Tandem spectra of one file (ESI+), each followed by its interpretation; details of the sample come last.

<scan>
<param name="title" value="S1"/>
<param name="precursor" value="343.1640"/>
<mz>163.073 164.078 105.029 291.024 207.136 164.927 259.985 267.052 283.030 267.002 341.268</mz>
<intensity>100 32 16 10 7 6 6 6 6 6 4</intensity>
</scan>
Tentative formulas, best first: C19H23N2O4+ (56% of fragment height). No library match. RT 0.2 min.

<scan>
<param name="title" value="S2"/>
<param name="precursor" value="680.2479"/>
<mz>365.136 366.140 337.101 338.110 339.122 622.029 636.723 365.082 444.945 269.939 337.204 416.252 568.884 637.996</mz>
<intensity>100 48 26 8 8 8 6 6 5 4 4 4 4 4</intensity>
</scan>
Tentative formulas, best first: C39H38NO10+ (71% of fragment height). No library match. RT 0.3 min.

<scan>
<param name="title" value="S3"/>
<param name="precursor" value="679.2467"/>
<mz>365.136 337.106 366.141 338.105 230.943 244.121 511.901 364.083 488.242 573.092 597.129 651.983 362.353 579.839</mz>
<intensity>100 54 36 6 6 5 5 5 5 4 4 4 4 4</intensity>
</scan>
Tentative composition C35H35N8O5S+. This scan alone may not settle the call. Estimated probability 0.63. RT 1.3 min.
Peak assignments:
- 244.121 C9H18N5OS+
Candidates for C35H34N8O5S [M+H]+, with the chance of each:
- 0.09 [C-]#[N+]C(=Cc1cc2c(s1)-c1ccc(N(C)CCOC(=O)NCc3ccc(COc4nc(N)nc5nc[nH]c45)cc3)cc1C2(C)C)C(=O)OC
- 0.04 COC(=O)C(C#N)=Cc1cc2c(s1)-c1ccc(N(C)CCOC(=O)NCc3ccc(COc4nc(N)nc5nc[nH]c45)cc3)cc1C2(C)C
- 0.87 none of these

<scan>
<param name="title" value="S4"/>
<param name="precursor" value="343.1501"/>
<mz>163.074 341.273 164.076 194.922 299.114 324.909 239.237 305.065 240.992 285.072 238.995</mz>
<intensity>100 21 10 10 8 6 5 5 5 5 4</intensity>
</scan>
[M+H]+ of C20H22O5; probably Di(propylene glycol) dibenzoate, CC(COCC(C)OC(=O)c1ccccc1)OC(=O)c1ccccc1 or a near isomer. Likely class: Benzene and substituted derivatives. This scan alone may not settle the call. Estimated probability 0.78. RT 1.3 min.
Peak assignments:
- 163.074 C10H11O2+ (loss of C10H12O3)
- 285.072 C16H13O5+ (loss of C4H10)
Candidates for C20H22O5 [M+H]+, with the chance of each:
- 0.35 Di(propylene glycol) dibenzoate, CC(COCC(C)OC(=O)c1ccccc1)OC(=O)c1ccccc1
- 0.08 2-(2-benzoyloxypropoxy)propyl benzoate, CC(COC(=O)c1ccccc1)OCC(C)OC(=O)c1ccccc1
- 0.07 3-(3-benzoyloxypropoxy)propyl benzoate, O=C(OCCCOCCCOC(=O)c1ccccc1)c1ccccc1
- 0.06 2-(1-benzoyloxypropan-2-yloxy)propyl benzoate, CC(COC(=O)c1ccccc1)OC(C)COC(=O)c1ccccc1
- 0.44 none of these

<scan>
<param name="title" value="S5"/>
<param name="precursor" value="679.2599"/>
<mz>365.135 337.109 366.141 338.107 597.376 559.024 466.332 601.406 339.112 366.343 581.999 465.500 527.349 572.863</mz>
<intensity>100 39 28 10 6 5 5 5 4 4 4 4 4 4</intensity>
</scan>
Formula: undetermined. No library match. RT 1.6 min.

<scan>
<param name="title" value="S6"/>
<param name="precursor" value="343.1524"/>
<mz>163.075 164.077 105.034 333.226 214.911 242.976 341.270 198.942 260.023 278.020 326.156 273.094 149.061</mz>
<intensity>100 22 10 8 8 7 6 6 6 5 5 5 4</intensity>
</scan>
[M+H]+ of C20H22O5; a weak lead is Di(propylene glycol) dibenzoate, CC(COCC(C)OC(=O)c1ccccc1)OC(=O)c1ccccc1 or something close to it. This scan alone may not settle the call. Estimated probability 0.68. RT 2.0 min.
Peak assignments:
- 105.034 C7H5O+
- 163.075 C10H11O2+ (loss of C10H12O3)
Candidates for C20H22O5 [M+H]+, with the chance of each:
- 0.38 Di(propylene glycol) dibenzoate, CC(COCC(C)OC(=O)c1ccccc1)OC(=O)c1ccccc1
- 0.03 2-(2-benzoyloxypropoxy)propyl benzoate, CC(COC(=O)c1ccccc1)OCC(C)OC(=O)c1ccccc1
- 0.59 none of these

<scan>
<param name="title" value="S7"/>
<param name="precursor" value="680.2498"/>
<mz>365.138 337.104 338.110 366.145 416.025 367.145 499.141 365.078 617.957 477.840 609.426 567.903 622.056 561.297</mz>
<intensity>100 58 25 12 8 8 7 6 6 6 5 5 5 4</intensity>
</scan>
Tentative formulas, best first: C25H47NO18P+ (62% of fragment height). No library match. RT 2.1 min.

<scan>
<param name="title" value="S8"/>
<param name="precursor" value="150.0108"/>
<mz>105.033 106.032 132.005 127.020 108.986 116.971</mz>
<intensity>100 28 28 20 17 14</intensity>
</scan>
Tentative formulas, best first: C6H4N3S+ (43% of fragment height). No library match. RT 2.1 min.

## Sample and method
Instrument: maXis
Study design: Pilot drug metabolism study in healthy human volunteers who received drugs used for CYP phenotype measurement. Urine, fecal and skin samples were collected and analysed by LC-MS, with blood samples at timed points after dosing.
Run details: run type: blank
Project: DrugMetabolism
Tags: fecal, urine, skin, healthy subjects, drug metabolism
